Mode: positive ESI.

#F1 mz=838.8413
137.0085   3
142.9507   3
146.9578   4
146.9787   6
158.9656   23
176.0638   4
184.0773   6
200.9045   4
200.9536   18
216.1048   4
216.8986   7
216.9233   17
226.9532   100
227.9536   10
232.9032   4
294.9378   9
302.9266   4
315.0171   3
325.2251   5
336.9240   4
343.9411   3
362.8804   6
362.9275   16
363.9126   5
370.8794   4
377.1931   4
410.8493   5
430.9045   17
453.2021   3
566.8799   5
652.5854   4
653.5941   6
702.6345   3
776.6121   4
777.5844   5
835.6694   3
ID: Probably not a sample metabolite as such: salt cluster ion, C12H8O20F6Na11+. A better scan would help confirm this. tR 9.4 min.

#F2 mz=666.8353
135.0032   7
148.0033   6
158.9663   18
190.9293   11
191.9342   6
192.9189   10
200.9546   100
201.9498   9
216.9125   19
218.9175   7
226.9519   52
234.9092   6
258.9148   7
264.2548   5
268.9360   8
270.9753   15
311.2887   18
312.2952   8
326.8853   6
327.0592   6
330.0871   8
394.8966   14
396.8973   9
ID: Reads as inorganic or metal-containing ion. A better scan would help confirm this. tR 9.1 min.

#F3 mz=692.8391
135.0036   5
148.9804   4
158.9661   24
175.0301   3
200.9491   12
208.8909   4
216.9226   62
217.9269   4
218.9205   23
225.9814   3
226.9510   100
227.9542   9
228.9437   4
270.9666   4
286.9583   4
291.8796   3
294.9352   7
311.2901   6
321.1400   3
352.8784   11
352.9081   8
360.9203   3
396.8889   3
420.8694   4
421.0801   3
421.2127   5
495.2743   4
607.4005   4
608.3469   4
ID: Reads as inorganic or metal-containing ion. tR 10.0 min.

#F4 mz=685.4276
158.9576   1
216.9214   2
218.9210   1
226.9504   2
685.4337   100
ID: Best ion formula, uncertain: C42H63NaO4P+. Another ion of the same compound would help confirm this. tR 9.8 min.

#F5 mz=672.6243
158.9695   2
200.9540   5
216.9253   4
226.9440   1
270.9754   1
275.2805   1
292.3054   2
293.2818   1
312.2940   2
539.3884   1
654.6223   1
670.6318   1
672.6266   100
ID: Reads as inorganic or metal-containing ion. A better scan would help confirm this. tR 9.6 min.

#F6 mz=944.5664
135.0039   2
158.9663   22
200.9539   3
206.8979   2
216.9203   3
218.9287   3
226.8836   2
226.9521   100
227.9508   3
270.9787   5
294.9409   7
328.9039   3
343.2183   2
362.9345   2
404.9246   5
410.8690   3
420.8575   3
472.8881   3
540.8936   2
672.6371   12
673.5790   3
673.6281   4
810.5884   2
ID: Best ion formula, uncertain: C47H88KNO13P+. Another ion of the same compound would help confirm this. tR 9.7 min.
Annotated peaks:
294.9409: C9H5KO7P+

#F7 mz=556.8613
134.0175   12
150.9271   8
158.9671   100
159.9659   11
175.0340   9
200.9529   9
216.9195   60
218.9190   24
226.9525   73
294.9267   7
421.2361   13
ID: Reads as inorganic or metal-containing ion. tR 9.8 min.

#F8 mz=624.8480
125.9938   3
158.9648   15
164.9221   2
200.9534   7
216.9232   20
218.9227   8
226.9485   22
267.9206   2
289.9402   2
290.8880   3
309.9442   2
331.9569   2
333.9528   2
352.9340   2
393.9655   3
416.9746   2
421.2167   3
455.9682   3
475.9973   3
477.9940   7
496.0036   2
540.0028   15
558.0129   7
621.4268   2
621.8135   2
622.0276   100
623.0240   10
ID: Reads as inorganic or metal-containing ion. A better scan would help confirm this. tR 9.2 min.

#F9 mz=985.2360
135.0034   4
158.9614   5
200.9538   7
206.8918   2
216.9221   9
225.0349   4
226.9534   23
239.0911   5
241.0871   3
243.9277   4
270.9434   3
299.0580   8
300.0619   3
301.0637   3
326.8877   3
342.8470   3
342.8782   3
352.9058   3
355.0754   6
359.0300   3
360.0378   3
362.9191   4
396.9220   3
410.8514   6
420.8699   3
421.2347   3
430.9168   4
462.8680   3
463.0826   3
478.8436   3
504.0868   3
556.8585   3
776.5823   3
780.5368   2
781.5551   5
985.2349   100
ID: Reads as siloxane background ion. A better scan would help confirm this. tR 9.3 min.

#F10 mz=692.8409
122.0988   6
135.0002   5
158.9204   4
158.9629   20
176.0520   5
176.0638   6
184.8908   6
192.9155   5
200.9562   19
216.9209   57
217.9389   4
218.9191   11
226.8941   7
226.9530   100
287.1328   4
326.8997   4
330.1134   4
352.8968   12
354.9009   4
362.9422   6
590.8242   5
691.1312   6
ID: Reads as inorganic or metal-containing ion. tR 9.1 min.

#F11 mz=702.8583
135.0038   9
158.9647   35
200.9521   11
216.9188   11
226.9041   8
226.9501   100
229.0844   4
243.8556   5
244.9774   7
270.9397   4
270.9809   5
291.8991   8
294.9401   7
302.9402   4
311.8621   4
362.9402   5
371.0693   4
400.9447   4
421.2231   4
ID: Probably not a sample metabolite as such: salt cluster ion, C10O10F15Na6+. tR 9.2 min.

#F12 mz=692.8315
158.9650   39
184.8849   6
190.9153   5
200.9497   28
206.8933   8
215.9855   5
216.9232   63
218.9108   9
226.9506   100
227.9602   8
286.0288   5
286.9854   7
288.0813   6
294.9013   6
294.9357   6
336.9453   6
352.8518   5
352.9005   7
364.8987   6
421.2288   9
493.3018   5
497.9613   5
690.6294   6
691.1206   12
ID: Reads as inorganic or metal-containing ion. tR 9.2 min.

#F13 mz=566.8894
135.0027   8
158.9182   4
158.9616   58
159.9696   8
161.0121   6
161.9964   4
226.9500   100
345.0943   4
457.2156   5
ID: Probably not a sample metabolite as such: salt cluster ion, C8O8F12Na5+. tR 9.4 min.

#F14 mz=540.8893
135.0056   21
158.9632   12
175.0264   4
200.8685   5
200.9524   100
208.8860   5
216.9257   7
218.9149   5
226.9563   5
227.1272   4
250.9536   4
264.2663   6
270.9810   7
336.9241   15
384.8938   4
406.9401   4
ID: Reads as inorganic or metal-containing ion. tR 9.4 min.

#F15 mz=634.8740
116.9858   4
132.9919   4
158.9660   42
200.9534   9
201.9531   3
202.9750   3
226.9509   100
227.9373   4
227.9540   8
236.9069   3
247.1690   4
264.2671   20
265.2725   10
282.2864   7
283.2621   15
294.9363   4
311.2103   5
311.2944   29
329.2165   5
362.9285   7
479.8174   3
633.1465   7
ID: Reads as inorganic or metal-containing ion. tR 9.7 min.

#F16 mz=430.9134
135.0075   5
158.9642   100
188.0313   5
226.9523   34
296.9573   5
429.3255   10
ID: Reads as inorganic or metal-containing ion. tR 9.6 min.

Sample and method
Mass spectrometer: maXis
Run type: blank
Method: positive mode LC-MS/MS, maXis
Project: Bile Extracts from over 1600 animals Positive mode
